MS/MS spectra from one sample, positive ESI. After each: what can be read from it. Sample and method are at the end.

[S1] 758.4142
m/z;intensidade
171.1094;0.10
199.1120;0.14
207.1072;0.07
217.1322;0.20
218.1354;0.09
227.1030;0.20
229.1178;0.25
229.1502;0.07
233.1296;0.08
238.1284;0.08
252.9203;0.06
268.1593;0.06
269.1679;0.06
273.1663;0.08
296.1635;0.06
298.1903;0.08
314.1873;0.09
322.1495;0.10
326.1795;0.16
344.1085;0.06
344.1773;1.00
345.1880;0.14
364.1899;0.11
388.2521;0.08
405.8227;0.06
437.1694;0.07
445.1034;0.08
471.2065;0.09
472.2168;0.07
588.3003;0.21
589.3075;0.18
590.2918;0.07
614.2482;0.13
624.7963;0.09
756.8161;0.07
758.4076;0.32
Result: Tentative composition C37H56N7O10+. A better scan would help confirm this. tR 3.2 min.
Peak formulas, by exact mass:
207.1072: C6H15N4O4+
217.1322: C13H17N2O+
268.1593: C8H22N5O5+
298.1903: C18H24N3O+
445.1034: C18H17N6O8+
758.4076: precursor
Structure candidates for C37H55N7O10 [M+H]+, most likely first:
12% CC(NC(=O)C(N)C(C)C)C(=O)N1CCCC1C(=O)NC(Cc1ccccc1)C(=O)N1CCCC1C(=O)NC(CCC(=O)O)C(=O)NC(C(=O)O)C(C)C (in silico)
88% something else

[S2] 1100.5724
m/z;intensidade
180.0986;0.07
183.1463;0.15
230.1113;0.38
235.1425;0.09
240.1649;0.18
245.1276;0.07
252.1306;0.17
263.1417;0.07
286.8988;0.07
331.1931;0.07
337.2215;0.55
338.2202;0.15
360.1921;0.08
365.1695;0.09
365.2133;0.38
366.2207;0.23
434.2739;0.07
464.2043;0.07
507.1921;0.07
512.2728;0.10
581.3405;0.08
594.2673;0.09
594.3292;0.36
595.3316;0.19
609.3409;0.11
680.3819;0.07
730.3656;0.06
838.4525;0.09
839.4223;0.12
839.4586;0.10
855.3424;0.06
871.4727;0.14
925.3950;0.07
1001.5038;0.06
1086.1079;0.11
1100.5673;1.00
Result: Tentative composition C55H78N11O13+. tR 3.3 min.
Peak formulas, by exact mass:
263.1417: C19H19O+
1100.5673: precursor
Structure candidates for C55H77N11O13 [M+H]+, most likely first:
21% CCC(C)C(NC(=O)C1CCCN1C(=O)CNC(=O)C1CCCN1C(=O)C(Cc1ccccc1)NC(=O)C1CCCN1C(=O)C(Cc1ccc(O)cc1)NC(=O)C(N)C(C)C)C(=O)N1CCCC1C(=O)NC(CC(N)=O)C(=O)O
79% something else

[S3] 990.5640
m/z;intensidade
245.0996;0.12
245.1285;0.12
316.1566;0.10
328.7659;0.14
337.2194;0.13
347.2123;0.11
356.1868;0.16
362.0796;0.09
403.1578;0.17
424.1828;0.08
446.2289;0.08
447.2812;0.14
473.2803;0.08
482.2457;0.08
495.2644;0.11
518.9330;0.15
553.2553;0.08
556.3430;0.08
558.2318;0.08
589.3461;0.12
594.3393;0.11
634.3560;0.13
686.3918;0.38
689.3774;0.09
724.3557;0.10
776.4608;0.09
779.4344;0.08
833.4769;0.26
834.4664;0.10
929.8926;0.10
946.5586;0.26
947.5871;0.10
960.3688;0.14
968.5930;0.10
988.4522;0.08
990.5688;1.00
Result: C49H77N9NaO11+; most likely C49H77N9O11 as [M+Na]+. No structure assigned. Another ion of the same compound would help confirm this. tR 3.9 min.

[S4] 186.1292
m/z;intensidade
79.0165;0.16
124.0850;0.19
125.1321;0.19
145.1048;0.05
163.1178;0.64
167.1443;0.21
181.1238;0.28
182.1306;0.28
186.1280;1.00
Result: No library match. Formula: undetermined. Fragments with one fitting formula: 125.1321 C9H17+. tR 4.0 min.

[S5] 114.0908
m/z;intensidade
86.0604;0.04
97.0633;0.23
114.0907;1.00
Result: C6H12NO+; most likely C6H11NO as [M+H]+. No structure assigned. tR 9.5 min.
Peak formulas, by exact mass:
86.0604: C4H8NO+ (C2H4 lost)
97.0633: C6H9O+ (NH3 lost)
114.0907: precursor

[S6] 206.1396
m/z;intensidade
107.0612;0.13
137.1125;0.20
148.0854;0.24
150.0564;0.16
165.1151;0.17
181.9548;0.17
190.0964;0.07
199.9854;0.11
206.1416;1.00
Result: Tentative composition C10H16N5+. Another ion of the same compound would help confirm this. tR 9.9 min.

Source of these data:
Species: Staphylococcus aureus
Instrument: maXis
Material: bacterial isolate extract
Extract: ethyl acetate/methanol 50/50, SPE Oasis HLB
Clinical group: atopic dermatitis
Project: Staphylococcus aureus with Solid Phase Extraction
Tags: metabolomics, LC-MS
